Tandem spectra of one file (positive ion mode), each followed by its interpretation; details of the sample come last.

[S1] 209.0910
main peaks (> 20 %):
192.064 [C10H10NO3+ (loss of NH3)] 146.060 209.092 [C10H13N2O3+ precursor] 163.085 [C9H11N2O+ (loss of CH2O2)] 174.053 [C10H8NO2+ (loss of H2O + NH3)] 118.064 [C8H8N+ (loss of C2H5NO3)] 136.071
other peaks (≤ 20 %):
94.064 [C6H8N+] 150.054 [C8H8NO2+ (loss of C2H5NO)] 193.072 [C10H11NO3+•]
Best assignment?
Kynurenine, Nc1ccccc1C(=O)CC(N)C(=O)O; C10H12N2O3, [M+H]+. No standard was run. Likely class: Organooxygen compounds. This scan alone may not settle the call. Confidence 0.90. RT = 61 s.
Ranked candidates for C10H12N2O3 [M+H]+: Kynurenine, Nc1ccccc1C(=O)CC(N)C(=O)O (0.90); other (0.10)

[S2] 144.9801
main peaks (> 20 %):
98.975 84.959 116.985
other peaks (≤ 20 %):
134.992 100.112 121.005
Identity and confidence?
Likely inorganic or metal-containing ion. Confidence 0.80. RT = 65 s

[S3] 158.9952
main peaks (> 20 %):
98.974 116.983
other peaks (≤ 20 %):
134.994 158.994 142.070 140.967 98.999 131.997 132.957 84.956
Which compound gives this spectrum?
Likely inorganic or metal-containing ion. Confidence 0.80. RT = 67 s

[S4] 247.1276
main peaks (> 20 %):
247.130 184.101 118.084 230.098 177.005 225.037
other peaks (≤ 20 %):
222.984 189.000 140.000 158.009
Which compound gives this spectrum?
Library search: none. No confident formula. Losses from the precursor: C5H7NO3 to 118.084. Small ions: 118.084 C5H12NO2+. RT = 72 s

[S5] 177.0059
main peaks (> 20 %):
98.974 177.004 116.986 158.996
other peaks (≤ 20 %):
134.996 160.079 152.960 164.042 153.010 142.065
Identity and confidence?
Likely inorganic or metal-containing ion. Confidence 0.80. RT = 72 s

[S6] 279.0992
main peaks (> 20 %):
279.100 [C10H19N2O5S+ precursor] 150.057 [C5H12NO2S+] 104.051 [C4H10NS+] 177.009
other peaks (≤ 20 %):
84.045 [C4H6NO+] 98.974 [H3O4S+] 130.047 133.030 [C5H9O2S+] 159.000 237.025
Identity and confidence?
[M+H]+ of C10H18N2O5S; best candidate, uncertain: gamma-Glutamylmethionine, CSCCC(NC(=O)CCC(N)C(=O)O)C(=O)O. Likely class: Carboxylic acids and derivatives. Confidence 0.55. RT = 74 s.
Ranked candidates for C10H18N2O5S [M+H]+: gamma-Glutamylmethionine, CSCCC(NC(=O)CCC(N)C(=O)O)C(=O)O (0.55); other (0.45)

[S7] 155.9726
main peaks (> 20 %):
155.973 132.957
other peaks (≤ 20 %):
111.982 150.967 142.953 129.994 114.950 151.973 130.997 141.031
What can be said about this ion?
Likely inorganic or metal-containing ion. Confidence 0.80. RT = 74 s

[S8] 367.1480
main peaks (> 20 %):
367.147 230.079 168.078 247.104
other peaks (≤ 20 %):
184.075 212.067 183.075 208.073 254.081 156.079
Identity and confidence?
The ion at 184.075 would be the monomer if this is a proton-bound dimer. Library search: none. No confident formula. Small ions: 156.079 C11H10N+. RT = 75 s

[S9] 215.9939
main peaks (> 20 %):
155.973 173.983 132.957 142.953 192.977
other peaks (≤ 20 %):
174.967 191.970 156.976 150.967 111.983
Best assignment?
Likely inorganic or metal-containing ion. Confidence 0.80. RT = 79 s

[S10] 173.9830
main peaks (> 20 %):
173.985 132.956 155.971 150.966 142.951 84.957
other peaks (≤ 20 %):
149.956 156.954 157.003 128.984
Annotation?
Likely inorganic or metal-containing ion. This scan alone may not settle the call. Confidence 0.67. RT = 80 s

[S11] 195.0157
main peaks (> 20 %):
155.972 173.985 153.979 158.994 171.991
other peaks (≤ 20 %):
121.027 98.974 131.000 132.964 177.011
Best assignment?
Likely inorganic or metal-containing ion. This scan alone may not settle the call. Confidence 0.74. RT = 81 s

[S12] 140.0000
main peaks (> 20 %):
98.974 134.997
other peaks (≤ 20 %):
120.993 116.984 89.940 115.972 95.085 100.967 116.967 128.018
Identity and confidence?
Likely inorganic or metal-containing ion. Confidence 0.80. RT = 81 s

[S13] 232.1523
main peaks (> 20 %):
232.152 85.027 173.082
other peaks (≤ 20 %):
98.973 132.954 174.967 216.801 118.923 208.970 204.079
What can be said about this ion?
The ion is C11H22NO4+. This scan alone may not settle the call. RT = 91 s

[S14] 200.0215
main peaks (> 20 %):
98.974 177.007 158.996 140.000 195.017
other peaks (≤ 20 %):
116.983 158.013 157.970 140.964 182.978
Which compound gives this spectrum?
Reads as calcium adduct ion (CaC6H10NO4+). Confidence 0.97. RT = 93 s

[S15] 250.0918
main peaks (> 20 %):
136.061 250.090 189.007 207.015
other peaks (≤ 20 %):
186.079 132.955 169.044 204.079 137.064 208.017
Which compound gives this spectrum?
Ion formula probably C10H12N5O3+. This scan alone may not settle the call. RT = 93 s

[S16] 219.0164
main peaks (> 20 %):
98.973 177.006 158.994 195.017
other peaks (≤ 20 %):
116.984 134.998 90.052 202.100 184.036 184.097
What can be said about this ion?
Likely metal adduct ion. Confidence 0.79. RT = 97 s

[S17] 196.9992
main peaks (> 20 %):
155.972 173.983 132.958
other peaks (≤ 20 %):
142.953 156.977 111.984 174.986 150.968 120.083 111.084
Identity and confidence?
Likely inorganic or metal-containing ion. Confidence 0.80. RT = 98 s

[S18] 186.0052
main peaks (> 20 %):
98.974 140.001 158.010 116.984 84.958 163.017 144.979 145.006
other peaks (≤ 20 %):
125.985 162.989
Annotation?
Reads as calcium adduct ion (CaC6H7N2ONa+). Confidence 0.91. RT = 100 s

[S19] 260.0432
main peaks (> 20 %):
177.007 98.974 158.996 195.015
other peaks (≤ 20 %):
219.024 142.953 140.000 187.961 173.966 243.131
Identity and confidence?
Reads as calcium adduct ion (CaC8H14NO6+). This scan alone may not settle the call. Confidence 0.81. RT = 109 s

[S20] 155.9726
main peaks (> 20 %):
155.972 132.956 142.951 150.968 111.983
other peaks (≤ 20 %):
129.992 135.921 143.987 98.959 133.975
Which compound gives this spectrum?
Likely inorganic or metal-containing ion. Confidence 0.80. RT = 110 s

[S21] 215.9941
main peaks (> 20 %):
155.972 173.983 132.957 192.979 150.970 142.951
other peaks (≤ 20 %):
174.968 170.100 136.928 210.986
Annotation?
Likely inorganic or metal-containing ion. Confidence 0.80. RT = 111 s

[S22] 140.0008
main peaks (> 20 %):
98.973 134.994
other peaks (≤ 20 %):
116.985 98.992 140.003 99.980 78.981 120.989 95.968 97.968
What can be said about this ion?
Likely inorganic or metal-containing ion. This scan alone may not settle the call. Confidence 0.78. RT = 114 s

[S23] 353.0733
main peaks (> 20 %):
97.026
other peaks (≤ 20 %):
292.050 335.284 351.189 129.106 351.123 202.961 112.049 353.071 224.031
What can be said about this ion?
[M+NH4]+ of C11H14NO9P; best candidate, uncertain: nicotinate mononucleotide, O=C([O-])c1ccc[n+](C2OC(COP(=O)(O)O)C(O)C2O)c1. RT = 114 s

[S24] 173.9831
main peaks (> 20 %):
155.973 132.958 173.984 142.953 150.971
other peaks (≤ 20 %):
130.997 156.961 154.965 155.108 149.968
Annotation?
Likely inorganic or metal-containing ion. Confidence 0.80. RT = 115 s

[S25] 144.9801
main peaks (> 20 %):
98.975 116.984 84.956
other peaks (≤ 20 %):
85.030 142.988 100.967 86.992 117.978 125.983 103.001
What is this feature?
Likely inorganic or metal-containing ion. Confidence 0.80. RT = 116 s

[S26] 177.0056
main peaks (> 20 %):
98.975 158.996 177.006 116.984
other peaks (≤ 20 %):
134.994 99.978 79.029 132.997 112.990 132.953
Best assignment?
Likely inorganic or metal-containing ion. Confidence 0.80. RT = 118 s

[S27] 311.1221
main peaks (> 20 %):
311.118 [C14H19N2O6+ precursor] 182.079 [C9H12NO3+] 136.071 165.054 [C9H9O3+]
other peaks (≤ 20 %):
123.041 130.053 248.088 119.048 [C8H7O+] 189.004 294.090
What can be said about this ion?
Likely Glutamyltyrosine, NC(CCC(=O)NC(Cc1ccc(O)cc1)C(=O)O)C(=O)O or a close isomer (C14H18N2O6, [M+H]+). Likely class: Carboxylic acids and derivatives. Confidence 0.74. RT = 121 s.
Ranked candidates for C14H18N2O6 [M+H]+: Glutamyltyrosine, NC(CCC(=O)NC(Cc1ccc(O)cc1)C(=O)O)C(=O)O (0.45); alpha-Glutamyl-Tyrosine, NC(CCC(=O)O)C(=O)NC(Cc1ccc(O)cc1)C(=O)O (0.14); NC(CCC(=O)NC(Cc1cccc(O)c1)C(=O)O)C(=O)O (in silico) (0.03); other (0.38)

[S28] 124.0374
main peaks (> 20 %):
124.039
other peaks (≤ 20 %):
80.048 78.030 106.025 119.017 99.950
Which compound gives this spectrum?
Likely formula C6H5NO2 ([M+H]+, ion C6H6NO2+). RT = 124 s

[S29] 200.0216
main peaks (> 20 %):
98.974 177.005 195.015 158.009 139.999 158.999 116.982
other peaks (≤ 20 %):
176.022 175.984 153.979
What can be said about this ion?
Reads as calcium adduct ion (CaC6H10NO4+). Confidence 0.97. RT = 126 s

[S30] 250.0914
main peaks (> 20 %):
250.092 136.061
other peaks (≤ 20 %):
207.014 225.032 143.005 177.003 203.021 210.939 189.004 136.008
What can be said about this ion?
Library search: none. No confident formula. RT = 128 s

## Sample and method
Source: Mus musculus
Acquired on: Bruker impact HD (Q-TOF)
Preparation in this study: Tissue and biofluid extracts analysed by LC-MS/MS on a Bruker impact HD Q-TOF.
Study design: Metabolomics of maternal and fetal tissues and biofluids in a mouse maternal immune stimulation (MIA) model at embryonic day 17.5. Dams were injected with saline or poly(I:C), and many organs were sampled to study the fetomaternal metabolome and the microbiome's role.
Run details: time: embryonic day 17.5
Project: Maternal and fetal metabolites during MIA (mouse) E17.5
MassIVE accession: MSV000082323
